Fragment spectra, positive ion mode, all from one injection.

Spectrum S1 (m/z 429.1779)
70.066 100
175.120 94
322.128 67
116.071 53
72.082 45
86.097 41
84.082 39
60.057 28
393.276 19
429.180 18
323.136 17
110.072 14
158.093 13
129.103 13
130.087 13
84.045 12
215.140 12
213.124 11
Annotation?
By mass alone: 158.093 C6H12N3O2+, 130.087 C6H12NO2+, 129.103 C6H13N2O+, 116.071 C5H10NO2+, 86.097 C5H12N+, 84.082 C5H10N+, 84.045 C4H6NO+, 72.082 C4H10N+, 70.066 C4H8N+. Tentative formulas, best first: C21H25N4O6+ 0.41. RT = 8.7 min

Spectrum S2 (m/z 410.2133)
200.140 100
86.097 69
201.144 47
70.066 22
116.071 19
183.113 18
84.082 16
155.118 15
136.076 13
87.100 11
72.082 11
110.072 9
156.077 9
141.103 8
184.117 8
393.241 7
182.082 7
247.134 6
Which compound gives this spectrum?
By mass alone: 156.077 C6H10N3O2+, 136.076 C8H10NO+, 116.071 C5H10NO2+, 110.072 C5H8N3+, 86.097 C5H12N+, 84.082 C5H10N+, 72.082 C4H10N+, 70.066 C4H8N+. RT = 8.9 min

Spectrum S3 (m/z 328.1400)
215.140 100
70.066 60 C4H8N+
229.155 52
116.071 43 C5H10NO2+
209.081 35 C11H13O4+ loss of C4H9NO3
86.097 29 C5H12N+
185.166 24
120.081 24 C8H10N+
183.150 19
72.082 18 C4H10N+
191.071 15 C11H11O3+ loss of C4H11NO4
211.145 10
84.082 9 C5H10N+
169.134 9
196.098 7 C10H14NO3+ loss of C5H8O4
165.055 6 C9H9O3+ loss of C6H13NO4
197.129 6
213.160 5
Annotation?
Ion formula C15H22NO7+; adduct and structure open. A better scan would help confirm this. RT = 9.0 min

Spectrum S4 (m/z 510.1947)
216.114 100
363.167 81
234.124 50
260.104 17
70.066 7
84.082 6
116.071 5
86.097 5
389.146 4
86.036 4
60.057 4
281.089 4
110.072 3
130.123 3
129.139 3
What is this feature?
By mass alone: 116.071 C5H10NO2+, 84.082 C5H10N+, 70.066 C4H8N+. Tentative formulas, best first: C19H32N3O13+ 0.28. RT = 9.1 min

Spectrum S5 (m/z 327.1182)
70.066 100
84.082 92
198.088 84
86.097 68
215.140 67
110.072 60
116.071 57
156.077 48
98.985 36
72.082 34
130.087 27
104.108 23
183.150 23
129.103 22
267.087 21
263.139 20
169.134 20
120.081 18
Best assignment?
By mass alone: 156.077 C6H10N3O2+, 120.081 C8H10N+, 116.071 C5H10NO2+, 110.072 C5H8N3+, 104.108 C5H14NO+, 86.097 C5H12N+, 84.082 C5H10N+, 72.082 C4H10N+, 70.066 C4H8N+. RT = 9.1 min

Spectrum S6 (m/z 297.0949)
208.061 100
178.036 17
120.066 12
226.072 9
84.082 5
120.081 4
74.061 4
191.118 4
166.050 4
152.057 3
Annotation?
By mass alone: 120.066 C4H10NO3+, 84.082 C5H10N+. RT = 9.1 min

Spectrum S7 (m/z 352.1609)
220.119 100 C9H18NO5+ loss of C5H8O4
143.118 73
86.097 51 C5H12N+
90.056 35 C3H8NO2+
136.076 29 C8H10NO+
84.082 28 C5H10N+
138.055 26 C7H8NO2+
182.082 26 C9H12NO3+ loss of C5H14O6
202.108 23 C9H16NO4+ loss of C5H10O5
70.066 20 C4H8N+
165.055 17 C9H9O3+ loss of C5H17NO6
193.098 16
126.055 14 C6H8NO2+
116.071 13 C5H10NO2+
72.082 11 C4H10N+
130.087 11 C6H12NO2+
184.097 10 C9H14NO3+ loss of C5H12O6
120.081 8 C8H10N+
Identity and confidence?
C14H26NO9+; most likely C14H25NO9 as [M+H]+. No structure assigned. RT = 9.1 min

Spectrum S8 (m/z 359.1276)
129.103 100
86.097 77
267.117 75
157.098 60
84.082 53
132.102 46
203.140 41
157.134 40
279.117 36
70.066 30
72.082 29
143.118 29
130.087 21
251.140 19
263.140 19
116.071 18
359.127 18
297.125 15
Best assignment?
By mass alone: 116.071 C5H10NO2+, 86.097 C5H12N+, 84.082 C5H10N+, 72.082 C4H10N+, 70.066 C4H8N+. Tentative formulas, best first: C15H23N2O6S+ 0.47. RT = 9.1 min

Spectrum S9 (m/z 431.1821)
147.113 100 C6H15N2O2+
130.087 79 C6H12NO2+
285.077 73 C16H13O5+ loss of C6H14N2O2
86.097 60 C5H12N+
84.082 52 C5H10N+
72.082 38 C4H10N+
70.066 34 C4H8N+
179.034 31 C9H7O4+
290.114 21
116.071 16 C5H10NO2+
107.050 15 C7H7O+
129.103 11 C6H13N2O+
110.072 9
377.281 8
147.077 8 C5H11N2O3+
201.088 8 C8H13N2O4+
114.067 8
215.140 7 C10H19N2O3+
Best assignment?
C22H27N2O7+; most likely C22H26N2O7 as [M+H]+. No structure assigned. RT = 9.2 min

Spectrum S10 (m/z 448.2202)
173.092 100 C7H13N2O3+
251.139 61 C13H19N2O3+ loss of C8H11N3O3
70.066 48 C4H8N+
174.096 34
247.111 16
86.097 15 C5H12N+
192.102 12 C11H14NO2+
248.115 10
71.069 6
84.082 6 C5H10N+
72.082 6 C4H10N+
148.112 6 C10H14N+
173.128 5
116.071 5 C5H10NO2+
162.022 5
213.124 5 C10H17N2O3+
215.139 4 C10H19N2O3+
187.145 4 C9H19N2O2+
Annotation?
Best ion formula, uncertain: C21H30N5O6+. RT = 9.2 min

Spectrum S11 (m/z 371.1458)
164.071 100 C9H10NO2+
285.011 86
91.058 78
70.066 76 C4H8N+
73.048 65
84.082 60 C5H10N+
86.097 56 C5H12N+
182.082 47 C9H12NO3+ loss of C7H11NO5
318.098 44 C16H16NO6+ loss of 2 H2O + NH3
110.072 38
116.071 36 C5H10NO2+
156.077 35
336.108 28 C16H18NO7+ loss of H2O + NH3
353.138 27 C16H21N2O7+ loss of H2O
130.087 27 C6H12NO2+
72.082 26 C4H10N+
355.071 24
150.055 21 C8H8NO2+
Which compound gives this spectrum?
Best ion formula, uncertain: C16H23N2O8+. Another ion of the same compound would help confirm this. RT = 9.2 min

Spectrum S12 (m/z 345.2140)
345.213 100 C15H29N4O5+ precursor
70.066 81 C4H8N+
84.081 31 C5H10N+
116.071 23 C5H10NO2+
86.097 20 C5H12N+
203.103 16 C8H15N2O4+ loss of C7H14N2O
292.166 15 C15H22N3O3+ loss of 2 H2O + NH3
101.072 14 C4H9N2O+
327.193 14
130.087 13 C6H12NO2+
72.082 13 C4H10N+
264.171 13 C14H22N3O2+ loss of CH7NO3
84.045 11 C4H6NO+
175.120 10 C6H15N4O2+ loss of C9H14O3
245.077 10
129.103 10 C6H13N2O+
106.050 8 C3H8NO3+
114.067 8 C4H8N3O+
What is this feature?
C15H29N4O5+; most likely C15H28N4O5 as [M+H]+. No structure assigned. Likely class: Polypeptides. A better scan would help confirm this. RT = 9.2 min.
Candidates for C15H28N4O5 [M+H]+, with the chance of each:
CCC(C)C(NC(=O)CN)C(=O)NCC(=O)NC(C(=O)O)C(C)C (in silico): 6%
CC(C)CC(NC(=O)CN)C(=O)NCC(=O)NC(C(=O)O)C(C)C (in silico): 5%
none of these: 89%

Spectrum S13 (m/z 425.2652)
70.066 100 C4H8N+
312.193 32
215.140 27 C10H19N2O3+
213.124 26 C10H17N2O3+
86.097 25 C5H12N+
183.150 23 C10H19N2O+
116.071 22 C5H10NO2+
341.151 18
84.082 17 C5H10N+
88.076 14 C4H10NO+
233.129 14 C13H17N2O2+ loss of C9H20O4
353.223 14 C22H29N2O2+ loss of H8O4
267.139 14
72.082 13 C4H10N+
211.145 13 C11H19N2O2+
251.140 11 C13H19N2O3+ loss of C9H18O3
234.113 11 C13H16NO3+ loss of C9H21NO3
371.234 9 C22H31N2O3+ loss of 3 H2O
What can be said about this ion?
C22H37N2O6+; most likely C22H36N2O6 as [M+H]+. No structure assigned. RT = 9.2 min

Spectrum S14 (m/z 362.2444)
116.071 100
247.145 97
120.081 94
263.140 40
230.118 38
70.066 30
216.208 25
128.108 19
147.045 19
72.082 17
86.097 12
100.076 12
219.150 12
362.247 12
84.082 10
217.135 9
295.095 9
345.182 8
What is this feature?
Tentative formulas, best first: C20H32N3O3+ 0.69. The first would be C20H31N3O3 as [M+H]+. Assuming C20H32N3O3+: peaks explained: 263.140 C14H19N2O3+, 247.145 C14H19N2O2+, 230.118 C14H16NO2+, 219.150 C13H19N2O+, 217.135 C13H17N2O+, 216.208 C11H26N3O+, 147.045 C9H7O2+, 128.108 C7H14NO+, 120.081 C8H10N+, 116.071 C5H10NO2+, 100.076 C5H10NO+, 86.097 C5H12N+, 84.082 C5H10N+, 72.082 C4H10N+, 70.066 C4H8N+. RT = 9.4 min

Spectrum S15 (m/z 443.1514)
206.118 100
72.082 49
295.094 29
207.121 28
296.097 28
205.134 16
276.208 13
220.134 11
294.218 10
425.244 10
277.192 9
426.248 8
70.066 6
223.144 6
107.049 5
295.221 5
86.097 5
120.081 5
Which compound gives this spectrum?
Tentatively folic acid, Nc1nc(=O)c2nc(CNc3ccc(C(=O)NC(CCC(=O)O)C(=O)O)cc3)cnc2[nH]1 or a related isomer (C19H19N7O6, [M+H]+). What was isolated is the M+1 isotope of that ion. RT = 9.5 min

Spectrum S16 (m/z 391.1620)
244.108 100 C13H14N3O2+ loss of C5H9NO4
116.071 16 C5H10NO2+
149.024 11 C8H5O3+
70.066 7 C4H8N+
86.097 7 C5H12N+
247.111 6
84.082 5 C5H10N+
162.022 4
132.045 4
248.114 3
130.087 3
139.051 3
Identity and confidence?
C18H23N4O6+; most likely C18H22N4O6 as [M+H]+. No structure assigned. A better scan would help confirm this. RT = 9.6 min.
Candidates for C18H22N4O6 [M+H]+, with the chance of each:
NC(CCC(=O)NCC(=O)NC(Cc1c[nH]c2ccccc12)C(=O)O)C(=O)O (in silico): 8%
NC(CCC(=O)O)C(=O)NCC(=O)NC(Cc1c[nH]c2ccccc12)C(=O)O: 5%
NCC(=O)NC(Cc1c[nH]c2ccccc12)C(=O)NC(CCC(=O)O)C(=O)O: 3%
NCC(=O)NC(CCC(=O)O)C(=O)NC(Cc1c[nH]c2ccccc12)C(=O)O: 3%
none of these: 81%

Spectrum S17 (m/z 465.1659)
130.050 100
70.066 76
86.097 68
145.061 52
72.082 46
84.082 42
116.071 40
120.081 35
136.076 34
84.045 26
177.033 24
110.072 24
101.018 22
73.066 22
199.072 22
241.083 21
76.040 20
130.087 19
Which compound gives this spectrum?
By mass alone: 145.061 C5H9N2O3+, 130.087 C6H12NO2+, 130.050 C5H8NO3+, 120.081 C8H10N+, 116.071 C5H10NO2+, 110.072 C5H8N3+, 86.097 C5H12N+, 84.082 C5H10N+, 84.045 C4H6NO+, 76.040 C2H6NO2+, 73.066 C4H9O+, 72.082 C4H10N+, 70.066 C4H8N+. Tentative formulas, best first: C17H29N4O9S+ 0.28. RT = 9.7 min

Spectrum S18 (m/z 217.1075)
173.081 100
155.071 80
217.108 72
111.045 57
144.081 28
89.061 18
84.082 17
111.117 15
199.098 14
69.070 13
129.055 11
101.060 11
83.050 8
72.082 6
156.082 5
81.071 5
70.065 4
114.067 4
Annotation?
Precursor loses H2O to 199.098. By mass alone: 144.081 C10H10N+, 129.055 C6H9O3+, 111.117 C8H15+, 111.045 C6H7O2+, 101.060 C5H9O2+, 89.061 C4H9O2+, 84.082 C5H10N+, 83.050 C5H7O+, 72.082 C4H10N+, 69.070 C5H9+. RT = 9.8 min

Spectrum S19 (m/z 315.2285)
156.139 100 C9H18NO+ loss of C7H13NO3
120.081 32 C8H10N+ loss of C8H21NO4
201.124 32 C9H17N2O3+ loss of C7H14O
121.085 25
84.082 16 C5H10N+
86.097 13 C5H12N+
70.066 11 C4H8N+
315.228 11 C16H31N2O4+ precursor
116.071 8 C5H10NO2+ loss of C11H21NO2
155.118 8 C8H15N2O+ loss of C8H16O3
122.088 8
270.076 7
72.082 6 C4H10N+
217.102 5
129.103 5 C6H13N2O+ loss of C10H18O3
130.087 5 C6H12NO2+ loss of C10H19NO2
114.067 4
257.045 4
Best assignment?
Best ion formula, uncertain: C16H31N2O4+. RT = 9.8 min

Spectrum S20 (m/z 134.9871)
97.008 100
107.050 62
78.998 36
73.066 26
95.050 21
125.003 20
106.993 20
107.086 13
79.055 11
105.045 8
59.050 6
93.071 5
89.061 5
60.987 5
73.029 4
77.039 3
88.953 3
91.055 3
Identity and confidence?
Precursor loses CO to 106.993. RT = 9.8 min

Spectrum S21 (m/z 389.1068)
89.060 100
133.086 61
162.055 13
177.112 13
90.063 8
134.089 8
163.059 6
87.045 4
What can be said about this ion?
Best ion formula, uncertain: C19H18NO8+. What was isolated is the M+1 isotope of that ion. RT = 9.8 min

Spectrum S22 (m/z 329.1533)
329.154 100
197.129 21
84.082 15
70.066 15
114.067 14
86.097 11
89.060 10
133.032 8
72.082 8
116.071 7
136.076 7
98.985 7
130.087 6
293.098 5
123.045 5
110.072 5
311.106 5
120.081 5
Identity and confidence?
By mass alone: 130.087 C6H12NO2+, 123.045 C7H7O2+, 120.081 C8H10N+, 116.071 C5H10NO2+, 114.067 C4H8N3O+, 110.072 C5H8N3+, 89.060 C4H9O2+, 86.097 C5H12N+, 84.082 C5H10N+, 72.082 C4H10N+, 70.066 C4H8N+. Tentative formulas, best first: C15H25N2O4S+ 0.12. RT = 9.8 min

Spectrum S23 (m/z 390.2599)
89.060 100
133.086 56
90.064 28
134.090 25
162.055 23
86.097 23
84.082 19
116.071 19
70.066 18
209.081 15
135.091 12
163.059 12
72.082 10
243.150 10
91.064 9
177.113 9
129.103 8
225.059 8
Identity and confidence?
Tentative formulas, best first: C18H36N3O6+ 0.83. The first would be C18H35N3O6 as [M+H]+. Assuming C18H36N3O6+: assigned ions: 243.150 C15H19N2O+, 209.081 C11H13O4+, 177.113 C8H17O4+, 162.055 C9H8NO2+, 133.086 C6H13O3+, 129.103 C6H13N2O+, 116.071 C5H10NO2+, 89.060 C4H9O2+, 86.097 C5H12N+, 84.082 C5H10N+, 72.082 C4H10N+, 70.066 C4H8N+. RT = 9.8 min

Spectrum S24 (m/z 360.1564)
201.124 100 C9H17N2O3+ loss of C9H5NO2
72.082 50 C4H10N+
86.097 48 C5H12N+
231.098 22 C9H15N2O5+ loss of C9H7N
229.119 14 C10H17N2O4+ loss of C8H5NO
132.102 12 C6H14NO2+
116.071 11 C5H10NO2+
130.066 11 C9H8N+
231.171 8
213.088 7 C9H13N2O4+ loss of C9H9NO
183.113 7 C9H15N2O2+ loss of C9H7NO3
70.066 6 C4H8N+
196.061 6 C9H10NO4+ loss of C9H12N2O
171.077 3
141.103 3
Which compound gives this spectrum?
Ion formula C18H22N3O5+; adduct and structure open. A better scan would help confirm this. RT = 9.8 min

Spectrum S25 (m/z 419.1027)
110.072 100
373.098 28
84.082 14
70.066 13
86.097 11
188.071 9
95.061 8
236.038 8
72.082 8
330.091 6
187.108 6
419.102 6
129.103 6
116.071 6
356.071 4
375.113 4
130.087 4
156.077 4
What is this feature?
Precursor loses CH2O2 to 373.098. Tentative formulas, best first: C18H19N4O6S+ 0.55. The first would be C18H18N4O6S as [M+H]+. Assuming C18H19N4O6S+: peaks explained: 375.113 C17H19N4O4S+, 373.098 C17H17N4O4S+, 356.071 C17H14N3O4S+, 330.091 C16H16N3O3S+, 236.038 C11H10NO3S+, 188.071 C11H10NO2+, 129.103 C6H13N2O+, 116.071 C5H10NO2+, 110.072 C5H8N3+, 95.061 C5H7N2+, 86.097 C5H12N+, 84.082 C5H10N+, 72.082 C4H10N+, 70.066 C4H8N+. RT = 9.8 min

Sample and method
Organism: Mus musculus
Instrument: Q-Exactive
Study design: Fecal samples of C57BL/6 mice exposed to cadmium or arsenic in drinking water for two weeks, with controls.
Time: 2 weeks exposure
Medium: drinking water
Method: nanoLC Q-Exactive positive DDA
Material: feces
Strain: C57BL/6
Study: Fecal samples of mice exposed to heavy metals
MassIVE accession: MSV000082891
